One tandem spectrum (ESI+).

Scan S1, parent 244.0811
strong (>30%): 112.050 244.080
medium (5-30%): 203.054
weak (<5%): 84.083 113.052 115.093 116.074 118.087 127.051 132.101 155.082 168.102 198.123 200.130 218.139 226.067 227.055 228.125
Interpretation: C8H15NNaO6+; most likely C8H15NO6 as [M+Na]+. No structure assigned. This scan alone may not settle the call. (p = 0.73). RT = 18 s.
Chance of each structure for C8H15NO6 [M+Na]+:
- N-Acetyl-D-Mannosamine, CC(=O)NC(C=O)C(O)C(O)C(O)CO (0.17)
- N-acetylglucosamine, CC(=O)NC1C(O)OC(CO)C(O)C1O (0.09)
- none of these (0.74)
Assigned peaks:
- m/z 118.087 C5H12NO2+ loss of C3H3NaO4
- m/z 132.101 C6H14NO2+ loss of C2HNaO4
- m/z 226.067 C8H13NNaO5+ loss of H2O
- m/z 244.080 C8H15NNaO6+ (precursor)

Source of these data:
Species: Mus musculus
Acquired on: maXis
Preparation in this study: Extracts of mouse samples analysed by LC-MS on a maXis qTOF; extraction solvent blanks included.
This injection: model: MUP-uPA; genotype: Cd8a knockout
Data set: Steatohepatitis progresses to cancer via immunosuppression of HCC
Keywords: HCC, NAFLD, NASH
